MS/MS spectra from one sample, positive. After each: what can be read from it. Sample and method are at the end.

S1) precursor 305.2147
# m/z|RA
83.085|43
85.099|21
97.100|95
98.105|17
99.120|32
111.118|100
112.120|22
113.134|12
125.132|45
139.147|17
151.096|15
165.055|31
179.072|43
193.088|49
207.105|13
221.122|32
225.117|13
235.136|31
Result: Low-mass fragments fit 139.147 C10H19+, 125.132 C9H17+, 111.118 C8H15+, 97.100 C7H13+, 83.085 C6H11+. Ranked ion formulas (unconfirmed): C16H33O3S+ (61% of fragment height). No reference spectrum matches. It comes off at 5.1 min.

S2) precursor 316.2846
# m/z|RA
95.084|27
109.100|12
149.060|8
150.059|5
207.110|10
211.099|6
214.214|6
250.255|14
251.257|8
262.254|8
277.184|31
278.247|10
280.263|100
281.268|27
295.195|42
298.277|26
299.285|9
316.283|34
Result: Mass differences fit 2 H2O to 280.263. Composition C18H38NO3+; not identified further. It comes off at 5.1 min.

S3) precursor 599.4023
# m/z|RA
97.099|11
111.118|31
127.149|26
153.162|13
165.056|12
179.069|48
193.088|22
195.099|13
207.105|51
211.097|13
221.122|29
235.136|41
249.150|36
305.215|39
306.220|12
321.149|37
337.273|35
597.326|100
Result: Low-mass fragments fit 127.149 C9H19+, 111.118 C8H15+. No confident formula. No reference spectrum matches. It comes off at 5.1 min.

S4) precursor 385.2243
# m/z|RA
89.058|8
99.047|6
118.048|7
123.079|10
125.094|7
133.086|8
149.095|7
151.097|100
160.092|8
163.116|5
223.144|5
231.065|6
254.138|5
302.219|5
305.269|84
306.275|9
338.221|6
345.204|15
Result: Mass differences fit SO3 to 305.269. [M+H]+ of C17H36O7S; a weak lead is 2-[2-(2-undecoxyethoxy)ethoxy]ethyl hydrogen sulfate, CCCCCCCCCCCOCCOCCOCCOS(=O)(=O)O or something close to it. Class: Organic sulfuric acids and derivatives. A better scan would help confirm this. It comes off at 5.2 min.
Candidates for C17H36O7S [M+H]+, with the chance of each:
2-[2-(2-undecoxyethoxy)ethoxy]ethyl hydrogen sulfate, CCCCCCCCCCCOCCOCCOCCOS(=O)(=O)O: 0.58
other: 0.42

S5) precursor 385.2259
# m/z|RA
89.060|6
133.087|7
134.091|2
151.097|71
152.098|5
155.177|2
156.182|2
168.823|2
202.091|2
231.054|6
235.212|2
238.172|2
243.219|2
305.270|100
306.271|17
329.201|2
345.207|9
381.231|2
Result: Mass differences fit SO3 to 305.270. [M+H]+ of C17H36O7S; a weak lead is 2-[2-(2-undecoxyethoxy)ethoxy]ethyl hydrogen sulfate, CCCCCCCCCCCOCCOCCOCCOS(=O)(=O)O or something close to it. A better scan would help confirm this. It comes off at 5.2 min.
Candidates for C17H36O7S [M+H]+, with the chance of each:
2-[2-(2-undecoxyethoxy)ethoxy]ethyl hydrogen sulfate, CCCCCCCCCCCOCCOCCOCCOS(=O)(=O)O: 0.62
other: 0.38

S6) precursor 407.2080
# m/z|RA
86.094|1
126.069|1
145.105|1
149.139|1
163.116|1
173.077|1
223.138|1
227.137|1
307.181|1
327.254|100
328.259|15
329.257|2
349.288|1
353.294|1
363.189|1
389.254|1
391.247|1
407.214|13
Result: Mass differences fit SO3 to 327.254. Best ion formula, uncertain: C17H36NaO7S+. A better scan would help confirm this. It comes off at 5.2 min.

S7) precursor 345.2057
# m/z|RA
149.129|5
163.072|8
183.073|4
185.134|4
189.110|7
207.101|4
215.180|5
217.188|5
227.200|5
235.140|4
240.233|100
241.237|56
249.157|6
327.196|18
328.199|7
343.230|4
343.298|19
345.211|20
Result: Mass differences fit H2O to 327.196. Best ion formula, uncertain: C21H29O4+. A better scan would help confirm this. Some main peaks are unassigned, so the spectrum may be mixed. It comes off at 5.2 min.

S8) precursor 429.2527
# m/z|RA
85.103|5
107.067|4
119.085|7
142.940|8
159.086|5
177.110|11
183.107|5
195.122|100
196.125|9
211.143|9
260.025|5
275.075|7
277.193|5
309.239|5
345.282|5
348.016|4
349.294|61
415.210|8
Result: Mass differences fit SO3 to 349.294. Ion C19H41O8S+, likely [M+H]+ of C19H40O8S; structure open. A better scan would help confirm this. It comes off at 5.2 min.
Candidates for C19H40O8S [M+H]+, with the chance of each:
CCCCCCCCCCCOCCOCCOCCOCCOS(=O)(=O)O: 0.38
other: 0.62

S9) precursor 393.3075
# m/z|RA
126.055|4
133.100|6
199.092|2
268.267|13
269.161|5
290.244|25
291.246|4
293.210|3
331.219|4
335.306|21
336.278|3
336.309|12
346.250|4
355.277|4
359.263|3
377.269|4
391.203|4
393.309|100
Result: Best ion formula, uncertain: C21H42N2NaO3+. It comes off at 5.3 min.
Candidates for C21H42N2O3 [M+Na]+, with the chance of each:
Myristamidopropyl betaine, CCCCCCCCCCCCCC(=O)NCCC[N+](C)(C)CC(=O)[O-]: 0.48
other: 0.52

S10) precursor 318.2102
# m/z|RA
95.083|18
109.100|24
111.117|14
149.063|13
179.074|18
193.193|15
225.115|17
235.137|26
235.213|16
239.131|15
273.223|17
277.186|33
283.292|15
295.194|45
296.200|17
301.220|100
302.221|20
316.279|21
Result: Best ion formula, uncertain: C16H32NO3S+. A better scan would help confirm this. Some main peaks are unassigned, so the spectrum may be mixed. It comes off at 5.4 min.

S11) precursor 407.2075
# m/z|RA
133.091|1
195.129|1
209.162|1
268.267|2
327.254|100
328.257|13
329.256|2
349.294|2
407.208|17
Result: Composition C17H36NaO7S+; not identified further. A better scan would help confirm this. It comes off at 5.4 min.

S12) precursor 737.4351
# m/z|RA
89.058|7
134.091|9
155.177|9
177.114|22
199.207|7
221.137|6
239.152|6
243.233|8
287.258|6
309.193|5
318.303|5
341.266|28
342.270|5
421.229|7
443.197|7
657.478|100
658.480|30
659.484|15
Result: Mass differences fit SO3 to 657.478. Ion C33H69O15S+, likely [M+H]+ of C33H68O15S; structure open. A better scan would help confirm this. It comes off at 5.5 min.
Candidates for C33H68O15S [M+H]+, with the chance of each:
CCCCCCCCCCCOCCOCCOCCOCCOCCOCCOCCOCCOCCOCCOCCOS(=O)(=O)O (in silico): 0.15
other: 0.85

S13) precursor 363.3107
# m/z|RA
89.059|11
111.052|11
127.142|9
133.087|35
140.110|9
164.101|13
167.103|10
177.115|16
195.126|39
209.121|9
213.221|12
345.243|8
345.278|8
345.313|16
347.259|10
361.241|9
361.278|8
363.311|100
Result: Best ion formula, uncertain: C20H43O5+. It comes off at 5.6 min.

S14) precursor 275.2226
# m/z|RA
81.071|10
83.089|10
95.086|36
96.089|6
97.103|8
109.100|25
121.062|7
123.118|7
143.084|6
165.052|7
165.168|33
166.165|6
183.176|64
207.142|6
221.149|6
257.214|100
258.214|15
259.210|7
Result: Best ion formula, uncertain: C15H31O4+. A better scan would help confirm this. It comes off at 5.6 min.

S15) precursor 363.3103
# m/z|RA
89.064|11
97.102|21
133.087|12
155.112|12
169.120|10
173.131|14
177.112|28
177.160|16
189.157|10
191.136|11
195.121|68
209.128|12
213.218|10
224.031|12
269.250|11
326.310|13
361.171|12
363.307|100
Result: [M+H]+ of C20H42O5; a weak lead is 3,6,9,12-Tetraoxatetracosan-1-ol, CCCCCCCCCCCCOCCOCCOCCOCCO or something close to it. It comes off at 5.6 min.

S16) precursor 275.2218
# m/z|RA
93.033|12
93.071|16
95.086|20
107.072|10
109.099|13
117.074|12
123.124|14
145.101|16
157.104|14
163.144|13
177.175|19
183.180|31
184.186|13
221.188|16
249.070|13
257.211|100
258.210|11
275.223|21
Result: Mass differences fit H2O to 257.211. Tentatively the lipid MG 12:0 (C15H30O4, [M+H]+). It comes off at 5.6 min.

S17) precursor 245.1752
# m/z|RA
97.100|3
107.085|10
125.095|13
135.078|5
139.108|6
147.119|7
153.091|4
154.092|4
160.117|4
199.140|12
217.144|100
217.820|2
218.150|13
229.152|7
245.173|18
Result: Mass differences fit C2H4 to 217.144. Fragment formulas: 217.144 C11H21O4+, 125.095 C8H13O+, 107.085 C8H11+. [M+H]+ of C13H24O4, probably Diethyl azelate, CCOC(=O)CCCCCCCC(=O)OCC. It comes off at 5.7 min.
Candidates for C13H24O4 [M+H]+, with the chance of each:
Diethyl azelate, CCOC(=O)CCCCCCCC(=O)OCC: 0.80
other: 0.20

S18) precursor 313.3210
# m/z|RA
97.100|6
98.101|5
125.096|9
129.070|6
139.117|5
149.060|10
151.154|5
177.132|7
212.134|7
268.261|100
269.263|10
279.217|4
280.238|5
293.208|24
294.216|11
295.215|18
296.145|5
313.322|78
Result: Best ion formula, uncertain: C19H41N2O+. It comes off at 5.7 min.
Candidates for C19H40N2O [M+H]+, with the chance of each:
N-[3-(dimethylamino)propyl]tetradecanamide, CCCCCCCCCCCCCC(=O)NCCCN(C)C: 0.37
other: 0.63

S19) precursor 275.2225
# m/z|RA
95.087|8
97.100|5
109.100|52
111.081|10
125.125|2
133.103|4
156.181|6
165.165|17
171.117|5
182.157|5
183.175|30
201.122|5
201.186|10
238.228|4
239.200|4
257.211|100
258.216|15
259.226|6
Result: Mass differences fit H2O to 257.211. Likely the lipid MG 12:0 (C15H30O4, [M+H]+). It comes off at 5.8 min.

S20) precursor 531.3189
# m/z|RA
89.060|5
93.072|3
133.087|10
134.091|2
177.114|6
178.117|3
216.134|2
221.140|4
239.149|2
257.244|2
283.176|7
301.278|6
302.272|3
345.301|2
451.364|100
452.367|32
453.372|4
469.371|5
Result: Mass differences fit SO3 to 451.364. Best ion formula, uncertain: C24H51O10S+. This ion alone may not settle the call. It comes off at 5.8 min.

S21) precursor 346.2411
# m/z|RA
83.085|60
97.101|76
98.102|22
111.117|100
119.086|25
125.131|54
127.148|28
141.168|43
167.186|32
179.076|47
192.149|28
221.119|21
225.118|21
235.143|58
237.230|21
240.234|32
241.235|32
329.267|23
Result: Best ion formula, uncertain: C18H36NO3S+. It comes off at 5.8 min.

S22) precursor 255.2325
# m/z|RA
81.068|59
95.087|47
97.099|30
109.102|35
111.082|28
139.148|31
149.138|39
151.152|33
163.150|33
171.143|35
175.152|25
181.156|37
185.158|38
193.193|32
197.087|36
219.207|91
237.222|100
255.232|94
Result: Mass differences fit H2O to 237.222. Composition C16H31O2+; not identified further. Some main peaks are unassigned, so the spectrum may be mixed. It comes off at 5.8 min.

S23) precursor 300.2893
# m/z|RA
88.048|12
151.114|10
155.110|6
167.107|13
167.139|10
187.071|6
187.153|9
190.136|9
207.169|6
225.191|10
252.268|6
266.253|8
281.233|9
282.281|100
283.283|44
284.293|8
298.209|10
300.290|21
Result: Ion C18H38NO2+, likely [M+H]+ of C18H37NO2; structure open. It comes off at 5.8 min.

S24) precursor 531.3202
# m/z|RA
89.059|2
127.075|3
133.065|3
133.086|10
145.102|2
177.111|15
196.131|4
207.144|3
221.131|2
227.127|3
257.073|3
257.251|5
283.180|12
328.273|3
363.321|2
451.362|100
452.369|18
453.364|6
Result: Mass differences fit SO3 to 451.362. Assigned ions: 451.362 C24H51O7+, 177.111 C8H17O4+, 133.086 C6H13O3+. [M+H]+ of C24H50O10S; a weak lead is CCCCCCCCCCCCOCCOCCOCCOCCOCCOCCOS(=O)(=O)O or something close to it. It comes off at 5.8 min.
Candidates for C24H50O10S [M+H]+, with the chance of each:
CCCCCCCCCCCCOCCOCCOCCOCCOCCOCCOS(=O)(=O)O: 0.63
other: 0.37

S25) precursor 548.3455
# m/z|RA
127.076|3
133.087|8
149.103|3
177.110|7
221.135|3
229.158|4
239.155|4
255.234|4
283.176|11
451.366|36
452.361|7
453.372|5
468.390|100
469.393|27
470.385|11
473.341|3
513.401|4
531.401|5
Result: Mass differences fit SO3 to 468.390. Composition C24H54NO10S+; not identified further. This ion alone may not settle the call. It comes off at 5.8 min.

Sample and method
Species: Homo sapiens
Acquired on: maXis
Study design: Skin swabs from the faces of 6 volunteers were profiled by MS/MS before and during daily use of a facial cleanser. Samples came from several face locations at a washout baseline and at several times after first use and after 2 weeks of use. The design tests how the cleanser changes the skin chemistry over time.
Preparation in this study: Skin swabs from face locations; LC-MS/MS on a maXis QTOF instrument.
Sample: material: facial skin swab; time: day 14, 24 hours after use; treatment: Colgate facial cleanser
Project: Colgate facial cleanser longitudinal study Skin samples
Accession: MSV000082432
